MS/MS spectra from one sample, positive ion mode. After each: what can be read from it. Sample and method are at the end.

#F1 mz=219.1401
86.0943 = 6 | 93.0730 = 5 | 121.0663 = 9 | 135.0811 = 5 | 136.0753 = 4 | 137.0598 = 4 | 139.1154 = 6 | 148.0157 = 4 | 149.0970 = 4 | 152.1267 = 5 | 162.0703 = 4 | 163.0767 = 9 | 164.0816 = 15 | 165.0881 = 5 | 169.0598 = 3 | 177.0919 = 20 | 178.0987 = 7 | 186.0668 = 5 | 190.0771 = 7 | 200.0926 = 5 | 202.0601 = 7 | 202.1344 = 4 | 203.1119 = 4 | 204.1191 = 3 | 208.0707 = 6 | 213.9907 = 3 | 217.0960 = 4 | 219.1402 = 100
Best ion formula, uncertain: C14H19O2+. Eluted at 3.3 min.

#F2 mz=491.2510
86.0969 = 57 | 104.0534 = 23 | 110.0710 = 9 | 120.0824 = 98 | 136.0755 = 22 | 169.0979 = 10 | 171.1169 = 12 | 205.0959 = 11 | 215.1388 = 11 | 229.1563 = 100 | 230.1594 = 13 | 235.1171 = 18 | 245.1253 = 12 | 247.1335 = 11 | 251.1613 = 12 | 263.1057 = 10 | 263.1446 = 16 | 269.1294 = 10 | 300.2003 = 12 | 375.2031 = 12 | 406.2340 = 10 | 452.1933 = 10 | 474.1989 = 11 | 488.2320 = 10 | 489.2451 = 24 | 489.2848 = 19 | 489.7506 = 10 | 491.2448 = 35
Ion C24H35N4O7+, likely [M+H]+ of C24H34N4O7; structure open. This scan alone may not settle the call. Eluted at 3.3 min.
Candidates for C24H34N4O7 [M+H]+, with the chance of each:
- CCC(C)C(NC(=O)C1CCCN1C(=O)C(Cc1ccccc1)NC(=O)C(N)CC(=O)O)C(=O)O (in silico), p=0.10
- CC(C)CC(NC(=O)C1CCCN1C(=O)C(Cc1ccccc1)NC(=O)C(N)CC(=O)O)C(=O)O (in silico), p=0.04
- other, p=0.86
Peak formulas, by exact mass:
- 406.2340 = C21H32N3O5+ (C3H3NO2 lost)
- 375.2031 = C19H27N4O4+
- 300.2003 = C19H26NO2+
- 269.1294 = C16H17N2O2+
- 263.1446 = C19H19O+
- 251.1613 = C10H23N2O5+
- 247.1335 = C15H19O3+
- 245.1253 = C9H17N4O4+
- 235.1171 = C10H19O6+
- 229.1563 = C11H21N2O3+
- 215.1388 = C10H19N2O3+
- 171.1169 = C13H15+
- 169.0979 = C8H13N2O2+
- 136.0755 = C8H10NO+
- 120.0824 = C8H10N+
- 110.0710 = C5H8N3+
- 86.0969 = C5H12N+

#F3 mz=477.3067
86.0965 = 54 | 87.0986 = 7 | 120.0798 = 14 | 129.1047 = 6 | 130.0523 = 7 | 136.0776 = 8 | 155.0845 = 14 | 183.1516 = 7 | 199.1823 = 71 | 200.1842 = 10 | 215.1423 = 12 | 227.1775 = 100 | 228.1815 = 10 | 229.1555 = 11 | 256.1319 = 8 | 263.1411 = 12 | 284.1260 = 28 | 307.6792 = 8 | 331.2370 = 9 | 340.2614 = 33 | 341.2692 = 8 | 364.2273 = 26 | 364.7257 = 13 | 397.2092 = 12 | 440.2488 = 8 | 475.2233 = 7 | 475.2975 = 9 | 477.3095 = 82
Ion C23H42N4NaO5+, likely [M+Na]+ of C23H42N4O5; structure open. Class: Polypeptides. This ion alone may not settle the call. Eluted at 3.3 min.
Peak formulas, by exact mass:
- 477.3095 = precursor
- 263.1411 = C14H19N2O3+
- 199.1823 = C11H23N2O+
- 183.1516 = C10H19N2O+
- 136.0776 = C8H10NO+
- 129.1047 = C6H13N2O+
- 86.0965 = C5H12N+

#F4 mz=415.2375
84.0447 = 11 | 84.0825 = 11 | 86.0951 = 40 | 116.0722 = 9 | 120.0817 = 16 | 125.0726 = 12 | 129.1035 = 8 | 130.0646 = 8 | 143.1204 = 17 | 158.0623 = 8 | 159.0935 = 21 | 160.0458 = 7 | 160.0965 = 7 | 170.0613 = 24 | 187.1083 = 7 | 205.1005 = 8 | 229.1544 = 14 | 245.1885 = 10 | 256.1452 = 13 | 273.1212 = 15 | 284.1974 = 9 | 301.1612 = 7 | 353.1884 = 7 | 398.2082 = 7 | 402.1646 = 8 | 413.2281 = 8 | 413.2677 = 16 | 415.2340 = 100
Ion C22H31N4O4+, likely [M+H]+ of C22H30N4O4; structure open. This scan alone may not settle the call. Eluted at 3.3 min.
Candidates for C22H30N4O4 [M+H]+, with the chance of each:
- CC(C)CC(NC(=O)C1CCCN1)C(=O)NC(Cc1c[nH]c2ccccc12)C(=O)O, p=0.22
- CCC(C)C(NC(=O)C1CCCN1)C(=O)NC(Cc1c[nH]c2ccccc12)C(=O)O, p=0.16
- other, p=0.62
Peak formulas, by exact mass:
- 415.2340 = precursor
- 398.2082 = C22H28N3O4+ (NH3 lost)
- 353.1884 = C21H25N2O3+ (CH6N2O lost)
- 284.1974 = C14H26N3O3+
- 256.1452 = C15H18N3O+
- 229.1544 = C11H21N2O3+
- 187.1083 = C8H15N2O3+
- 170.0613 = C11H8NO+
- 159.0935 = C10H11N2+
- 158.0623 = C10H8NO+
- 143.1204 = C7H15N2O+
- 130.0646 = C9H8N+
- 129.1035 = C6H13N2O+
- 125.0726 = C6H9N2O+
- 120.0817 = C8H10N+
- 116.0722 = C5H10NO2+
- 86.0951 = C5H12N+
- 84.0825 = C5H10N+
- 84.0447 = C4H6NO+

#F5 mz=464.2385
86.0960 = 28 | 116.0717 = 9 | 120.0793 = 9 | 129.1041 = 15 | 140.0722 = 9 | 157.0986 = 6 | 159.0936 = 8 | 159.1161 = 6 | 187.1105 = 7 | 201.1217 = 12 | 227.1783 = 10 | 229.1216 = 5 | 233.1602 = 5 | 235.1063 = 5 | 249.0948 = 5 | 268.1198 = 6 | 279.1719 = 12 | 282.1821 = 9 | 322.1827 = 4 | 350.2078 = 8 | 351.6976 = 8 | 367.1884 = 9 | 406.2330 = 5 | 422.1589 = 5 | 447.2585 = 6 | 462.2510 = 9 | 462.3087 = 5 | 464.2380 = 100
Tentatively COC(=O)CCC(=O)NC(CC(C)C)C(=O)NC(C(=O)N1CCCC1C(=O)O)C(C)C or a related isomer (C21H35N3O7, [M+Na]+). Class: Carboxylic acids and derivatives. This ion alone may not settle the call. Eluted at 3.4 min.
Peak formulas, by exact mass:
- 464.2380 = precursor
- 201.1217 = C7H18N2NaO3+
- 159.0936 = C10H11N2+
- 140.0722 = C7H10NO2+
- 129.1041 = C6H13N2O+
- 120.0793 = C6H11NNa+
- 116.0717 = C5H10NO2+
- 86.0960 = C5H12N+

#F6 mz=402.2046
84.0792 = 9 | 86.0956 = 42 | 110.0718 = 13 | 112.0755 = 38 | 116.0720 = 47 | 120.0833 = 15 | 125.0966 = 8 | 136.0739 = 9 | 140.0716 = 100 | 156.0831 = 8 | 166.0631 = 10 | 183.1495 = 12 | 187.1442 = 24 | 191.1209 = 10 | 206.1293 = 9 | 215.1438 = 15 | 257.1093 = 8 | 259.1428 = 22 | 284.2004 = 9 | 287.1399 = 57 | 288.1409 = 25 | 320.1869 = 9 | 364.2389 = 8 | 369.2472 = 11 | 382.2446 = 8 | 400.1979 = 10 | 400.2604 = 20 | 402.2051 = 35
Ion C21H28N3O5+, likely [M+H]+ of C21H27N3O5; structure open. This scan alone may not settle the call. Eluted at 3.4 min.
Peak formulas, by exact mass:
- 402.2051 = precursor
- 320.1869 = C18H26NO4+ (C3H2N2O lost)
- 287.1399 = C16H19N2O3+
- 257.1093 = C18H13N2+
- 215.1438 = C15H19O+
- 206.1293 = C11H16N3O+
- 191.1209 = C11H15N2O+
- 187.1442 = C9H19N2O2+
- 183.1495 = C10H19N2O+
- 156.0831 = C11H10N+
- 140.0716 = C7H10NO2+
- 125.0966 = C8H13O+
- 120.0833 = C8H10N+
- 116.0720 = C5H10NO2+
- 112.0755 = C6H10NO+
- 110.0718 = C5H8N3+
- 86.0956 = C5H12N+

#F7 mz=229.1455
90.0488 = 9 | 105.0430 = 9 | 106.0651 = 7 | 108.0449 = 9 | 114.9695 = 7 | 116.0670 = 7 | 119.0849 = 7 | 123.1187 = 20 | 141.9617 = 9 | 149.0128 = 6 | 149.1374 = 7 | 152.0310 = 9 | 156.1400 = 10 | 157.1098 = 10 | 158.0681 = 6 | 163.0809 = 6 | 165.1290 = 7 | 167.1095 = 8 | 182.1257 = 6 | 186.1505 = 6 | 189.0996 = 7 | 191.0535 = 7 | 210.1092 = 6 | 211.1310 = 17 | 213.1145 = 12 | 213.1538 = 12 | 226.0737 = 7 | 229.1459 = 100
Best ion formula, uncertain: C12H21O4+. This scan alone may not settle the call. Eluted at 3.4 min.

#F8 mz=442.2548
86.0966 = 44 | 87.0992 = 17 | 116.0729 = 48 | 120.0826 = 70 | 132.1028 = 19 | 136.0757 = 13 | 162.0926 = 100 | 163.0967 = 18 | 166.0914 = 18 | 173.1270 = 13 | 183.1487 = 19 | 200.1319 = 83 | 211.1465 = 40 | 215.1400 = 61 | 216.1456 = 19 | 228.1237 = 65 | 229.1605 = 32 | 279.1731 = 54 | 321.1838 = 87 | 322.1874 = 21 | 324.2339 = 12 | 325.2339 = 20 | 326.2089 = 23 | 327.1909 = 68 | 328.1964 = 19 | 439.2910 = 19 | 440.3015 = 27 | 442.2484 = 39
Tentatively COC(=O)CCC(=O)NC(CC(C)C)C(=O)NC(C(=O)N1CCCC1C(=O)O)C(C)C or a related isomer (C21H35N3O7, [M+H]+). Class: Carboxylic acids and derivatives. This scan alone may not settle the call. Eluted at 3.4 min.
Candidates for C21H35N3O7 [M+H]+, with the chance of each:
- COC(=O)CCC(=O)NC(CC(C)C)C(=O)NC(C(=O)N1CCCC1C(=O)O)C(C)C, p=0.09
- CC(C)CC(NC(=O)CCCC(=O)O)C(=O)NC(C(=O)N1CCCC1C(=O)O)C(C)C (in silico), p=0.03
- other, p=0.88
Peak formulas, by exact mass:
- 327.1909 = C16H27N2O5+
- 326.2089 = C16H28N3O4+
- 321.1838 = C17H25N2O4+
- 229.1605 = C16H21O+
- 228.1237 = C11H18NO4+
- 215.1400 = C10H19N2O3+
- 211.1465 = C11H19N2O2+
- 183.1487 = C10H19N2O+
- 162.0926 = C10H12NO+
- 136.0757 = C8H10NO+
- 132.1028 = C6H14NO2+
- 120.0826 = C8H10N+
- 116.0729 = C5H10NO2+
- 86.0966 = C5H12N+

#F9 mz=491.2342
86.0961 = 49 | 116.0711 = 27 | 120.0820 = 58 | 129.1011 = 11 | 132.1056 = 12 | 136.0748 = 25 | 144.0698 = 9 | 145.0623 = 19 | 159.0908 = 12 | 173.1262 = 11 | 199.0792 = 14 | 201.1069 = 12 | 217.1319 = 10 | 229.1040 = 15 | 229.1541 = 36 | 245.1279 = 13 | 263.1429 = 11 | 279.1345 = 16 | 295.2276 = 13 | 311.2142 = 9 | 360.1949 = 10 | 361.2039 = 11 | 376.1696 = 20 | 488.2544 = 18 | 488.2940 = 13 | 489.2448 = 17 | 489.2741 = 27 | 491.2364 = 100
Best ion formula, uncertain: C24H35N4O5S+. This scan alone may not settle the call. Eluted at 3.5 min.
Candidates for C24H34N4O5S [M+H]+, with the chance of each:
- CSCCC(N)C(=O)N1CCCC1C(=O)NC(Cc1ccccc1)C(=O)N1CCCC1C(=O)O (in silico), p=0.08
- CSCCC(NC(=O)C1CCCN1)C(=O)NC(Cc1ccccc1)C(=O)N1CCCC1C(=O)O (in silico), p=0.03
- other, p=0.89
Peak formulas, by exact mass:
- 491.2364 = precursor
- 279.1345 = C14H19N2O4+
- 229.1541 = C11H21N2O3+
- 201.1069 = C9H17N2OS+
- 199.0792 = C10H15O2S+
- 159.0908 = C10H11N2+
- 145.0623 = C5H9N2O3+
- 129.1011 = C6H13N2O+
- 120.0820 = C8H10N+
- 116.0711 = C5H10NO2+
- 86.0961 = C5H12N+

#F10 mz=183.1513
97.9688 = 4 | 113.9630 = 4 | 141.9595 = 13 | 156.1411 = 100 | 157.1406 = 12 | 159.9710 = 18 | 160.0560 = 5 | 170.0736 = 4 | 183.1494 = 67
Composition C10H19N2O+; not identified further. This scan alone may not settle the call. Much of the strong signal is not assigned to this ion. Eluted at 3.5 min.

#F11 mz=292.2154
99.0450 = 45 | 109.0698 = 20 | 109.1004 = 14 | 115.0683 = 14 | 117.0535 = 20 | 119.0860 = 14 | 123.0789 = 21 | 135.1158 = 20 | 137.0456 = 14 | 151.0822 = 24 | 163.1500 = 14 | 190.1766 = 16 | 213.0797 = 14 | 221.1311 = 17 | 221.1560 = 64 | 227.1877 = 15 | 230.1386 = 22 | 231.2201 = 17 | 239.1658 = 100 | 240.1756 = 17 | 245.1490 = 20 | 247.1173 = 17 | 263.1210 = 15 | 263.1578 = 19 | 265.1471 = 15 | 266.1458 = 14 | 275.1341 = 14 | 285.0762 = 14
Best ion formula, uncertain: C14H30NO5+. This scan alone may not settle the call. Eluted at 3.5 min.

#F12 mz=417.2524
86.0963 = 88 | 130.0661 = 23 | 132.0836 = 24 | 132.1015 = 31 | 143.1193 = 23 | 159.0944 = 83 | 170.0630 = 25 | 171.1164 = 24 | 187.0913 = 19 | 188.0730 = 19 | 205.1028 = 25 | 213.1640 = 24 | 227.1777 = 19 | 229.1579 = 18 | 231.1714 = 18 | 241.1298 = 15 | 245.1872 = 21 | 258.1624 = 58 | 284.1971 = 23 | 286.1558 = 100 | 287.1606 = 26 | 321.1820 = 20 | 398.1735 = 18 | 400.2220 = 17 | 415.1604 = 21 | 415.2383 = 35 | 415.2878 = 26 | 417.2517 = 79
Tentatively CCC(C)C(NC(=O)C(NC(=O)C(N)Cc1c[nH]c2ccccc12)C(C)C)C(=O)O or a related isomer (C22H32N4O4, [M+H]+). Eluted at 3.5 min.
Candidates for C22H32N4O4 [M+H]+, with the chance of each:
- CC(C)CC(NC(=O)C(NC(=O)C(N)Cc1c[nH]c2ccccc12)C(C)C)C(=O)O, p=0.14
- CCC(C)C(NC(=O)C(NC(=O)C(N)Cc1c[nH]c2ccccc12)C(C)C)C(=O)O, p=0.10
- other, p=0.76
Peak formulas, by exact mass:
- 417.2517 = precursor
- 400.2220 = C22H30N3O4+ (NH3 lost)
- 321.1820 = C17H25N2O4+ (C5H8N2 lost)
- 286.1558 = C16H20N3O2+
- 284.1971 = C14H26N3O3+
- 258.1624 = C15H20N3O+
- 245.1872 = C12H25N2O3+
- 241.1298 = C10H17N4O3+
- 231.1714 = C11H23N2O3+
- 227.1777 = C12H23N2O2+
- 213.1640 = C16H21+
- 205.1028 = C16H13+
- 188.0730 = C11H10NO2+
- 171.1164 = C13H15+
- 143.1193 = C7H15N2O+
- 132.1015 = C6H14NO2+
- 130.0661 = C9H8N+
- 86.0963 = C5H12N+

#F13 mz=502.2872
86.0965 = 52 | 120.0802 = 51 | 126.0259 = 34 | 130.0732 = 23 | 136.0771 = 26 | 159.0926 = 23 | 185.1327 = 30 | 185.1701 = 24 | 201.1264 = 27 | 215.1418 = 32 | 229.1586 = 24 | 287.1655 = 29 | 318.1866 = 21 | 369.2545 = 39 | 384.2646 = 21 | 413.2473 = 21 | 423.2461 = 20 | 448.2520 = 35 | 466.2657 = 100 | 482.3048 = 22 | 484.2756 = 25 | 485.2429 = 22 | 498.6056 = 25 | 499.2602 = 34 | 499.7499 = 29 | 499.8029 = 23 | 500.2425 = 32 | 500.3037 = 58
Best ion formula, uncertain: C25H44NO7S+. This scan alone may not settle the call. Eluted at 3.5 min.
Peak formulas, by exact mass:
- 484.2756 = C25H42NO6S+ (H2O lost)
- 466.2657 = C25H40NO5S+ (2 H2O lost)
- 448.2520 = C25H38NO4S+ (3 H2O lost)
- 287.1655 = C15H27O3S+
- 229.1586 = C16H21O+
- 215.1418 = C15H19O+
- 201.1264 = C14H17O+
- 185.1327 = C14H17+
- 136.0771 = C8H10NO+
- 120.0802 = C8H10N+
- 86.0965 = C5H12N+

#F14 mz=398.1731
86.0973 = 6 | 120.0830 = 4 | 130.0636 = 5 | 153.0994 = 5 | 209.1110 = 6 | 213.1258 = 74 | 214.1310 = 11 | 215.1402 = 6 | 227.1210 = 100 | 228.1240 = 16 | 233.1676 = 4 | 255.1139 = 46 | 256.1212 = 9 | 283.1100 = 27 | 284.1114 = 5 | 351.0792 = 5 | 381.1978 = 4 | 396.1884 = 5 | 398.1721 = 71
Ion C21H24N3O5+, likely [M+H]+ of C21H23N3O5; structure open. Eluted at 3.5 min.
Candidates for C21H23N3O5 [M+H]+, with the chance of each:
- O=C(Cc1c[nH]c2ccccc12)C(=O)N1CCCC1C(=O)N1CCCC1C(=O)O (in silico), p=0.21
- other, p=0.79
Peak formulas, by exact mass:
- 398.1721 = precursor
- 283.1100 = C16H15N2O3+
- 256.1212 = C12H18NO5+
- 255.1139 = C15H15N2O2+
- 227.1210 = C14H15N2O+
- 213.1258 = C10H17N2O3+
- 120.0830 = C8H10N+
- 86.0973 = C5H12N+

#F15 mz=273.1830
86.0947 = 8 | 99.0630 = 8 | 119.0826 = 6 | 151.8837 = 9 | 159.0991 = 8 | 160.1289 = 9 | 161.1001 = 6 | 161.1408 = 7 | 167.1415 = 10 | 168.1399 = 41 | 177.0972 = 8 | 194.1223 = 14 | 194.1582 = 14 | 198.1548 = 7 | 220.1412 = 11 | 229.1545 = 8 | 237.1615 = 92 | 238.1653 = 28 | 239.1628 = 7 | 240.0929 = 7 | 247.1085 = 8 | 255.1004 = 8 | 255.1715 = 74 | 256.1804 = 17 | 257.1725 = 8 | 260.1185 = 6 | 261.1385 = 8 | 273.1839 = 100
Best ion formula, uncertain: C13H25N2O4+. This scan alone may not settle the call. Eluted at 3.5 min.
Peak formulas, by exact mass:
- 273.1839 = precursor
- 255.1715 = C13H23N2O3+ (H2O lost)
- 237.1615 = C13H21N2O2+ (2 H2O lost)
- 229.1545 = C11H21N2O3+ (C2H4O lost)
- 168.1399 = C10H18NO+
- 119.0826 = C4H11N2O2+

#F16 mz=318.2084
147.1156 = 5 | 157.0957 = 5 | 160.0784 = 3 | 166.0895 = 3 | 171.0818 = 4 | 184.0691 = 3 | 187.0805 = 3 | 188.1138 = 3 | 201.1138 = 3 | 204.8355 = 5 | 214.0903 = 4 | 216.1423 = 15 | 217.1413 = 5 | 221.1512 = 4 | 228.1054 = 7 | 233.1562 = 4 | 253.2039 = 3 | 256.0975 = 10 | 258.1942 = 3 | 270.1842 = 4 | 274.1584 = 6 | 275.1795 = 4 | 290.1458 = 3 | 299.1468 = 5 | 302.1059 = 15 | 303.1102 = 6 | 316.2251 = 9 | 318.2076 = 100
Best ion formula, uncertain: C19H28NO3+. This scan alone may not settle the call. Eluted at 3.6 min.

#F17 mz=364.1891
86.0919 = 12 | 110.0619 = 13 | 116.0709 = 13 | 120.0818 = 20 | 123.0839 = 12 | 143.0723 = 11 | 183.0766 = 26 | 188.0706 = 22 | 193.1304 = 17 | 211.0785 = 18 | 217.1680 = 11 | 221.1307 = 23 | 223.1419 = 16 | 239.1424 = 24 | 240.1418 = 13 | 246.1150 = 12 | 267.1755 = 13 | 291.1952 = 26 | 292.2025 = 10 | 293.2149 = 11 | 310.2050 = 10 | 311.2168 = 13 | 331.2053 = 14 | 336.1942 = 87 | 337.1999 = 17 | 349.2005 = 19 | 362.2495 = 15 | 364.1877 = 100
Best ion formula, uncertain: C18H26N3O5+. This scan alone may not settle the call. Eluted at 3.6 min.
Peak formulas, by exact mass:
- 364.1877 = precursor
- 336.1942 = C17H26N3O4+ (CO lost)
- 292.2025 = C16H26N3O2+ (C2O3 lost)
- 246.1150 = C14H16NO3+
- 240.1418 = C16H18NO+
- 221.1307 = C12H17N2O2+
- 188.0706 = C11H10NO2+
- 183.0766 = C8H11N2O3+
- 143.0723 = C7H11O3+
- 120.0818 = C8H10N+
- 116.0709 = C5H10NO2+
- 110.0619 = C6H8NO+

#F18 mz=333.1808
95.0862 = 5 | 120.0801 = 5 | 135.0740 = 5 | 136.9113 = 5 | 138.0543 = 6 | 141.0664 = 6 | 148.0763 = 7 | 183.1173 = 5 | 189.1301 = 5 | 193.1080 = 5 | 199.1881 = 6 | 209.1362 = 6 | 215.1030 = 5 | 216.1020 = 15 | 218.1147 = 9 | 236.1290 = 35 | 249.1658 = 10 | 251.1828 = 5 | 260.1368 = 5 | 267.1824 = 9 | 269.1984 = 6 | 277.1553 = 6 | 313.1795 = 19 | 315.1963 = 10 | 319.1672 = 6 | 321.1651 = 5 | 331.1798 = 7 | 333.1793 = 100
Best ion formula, uncertain: C16H26N2NaO4+. This scan alone may not settle the call. Eluted at 3.6 min.
Peak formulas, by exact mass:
- 333.1793 = precursor
- 319.1672 = C15H24N2NaO4+ (CH2 lost)
- 218.1147 = C11H17NNaO2+
- 189.1301 = C13H17O+
- 148.0763 = C9H10NO+
- 95.0862 = C7H11+

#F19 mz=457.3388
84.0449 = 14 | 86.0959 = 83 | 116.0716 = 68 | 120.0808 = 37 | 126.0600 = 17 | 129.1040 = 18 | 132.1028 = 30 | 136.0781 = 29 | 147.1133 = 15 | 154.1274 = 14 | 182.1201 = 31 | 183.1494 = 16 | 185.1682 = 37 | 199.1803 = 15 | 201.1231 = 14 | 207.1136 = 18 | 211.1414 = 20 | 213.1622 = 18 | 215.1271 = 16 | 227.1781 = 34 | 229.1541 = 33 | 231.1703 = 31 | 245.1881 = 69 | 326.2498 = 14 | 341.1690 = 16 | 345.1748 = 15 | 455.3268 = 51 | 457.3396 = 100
Ion C23H45N4O5+, likely [M+H]+ of C23H44N4O5; structure open. This scan alone may not settle the call. Eluted at 3.6 min.
Peak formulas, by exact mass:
- 457.3396 = precursor
- 326.2498 = C22H32NO+
- 245.1881 = C12H25N2O3+
- 231.1703 = C11H23N2O3+
- 229.1541 = C11H21N2O3+
- 213.1622 = C11H21N2O2+
- 211.1414 = C6H19N4O4+
- 207.1136 = C11H15N2O2+
- 201.1231 = C9H17N2O3+
- 199.1803 = C11H23N2O+
- 183.1494 = C10H19N2O+
- 182.1201 = C10H16NO2+
- 147.1133 = C6H15N2O2+
- 136.0781 = C8H10NO+
- 132.1028 = C6H14NO2+
- 129.1040 = C6H13N2O+
- 120.0808 = C8H10N+
- 116.0716 = C5H10NO2+
- 86.0959 = C5H12N+
- 84.0449 = C4H6NO+

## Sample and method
Source: Mus musculus
Acquired on: maXis
Preparation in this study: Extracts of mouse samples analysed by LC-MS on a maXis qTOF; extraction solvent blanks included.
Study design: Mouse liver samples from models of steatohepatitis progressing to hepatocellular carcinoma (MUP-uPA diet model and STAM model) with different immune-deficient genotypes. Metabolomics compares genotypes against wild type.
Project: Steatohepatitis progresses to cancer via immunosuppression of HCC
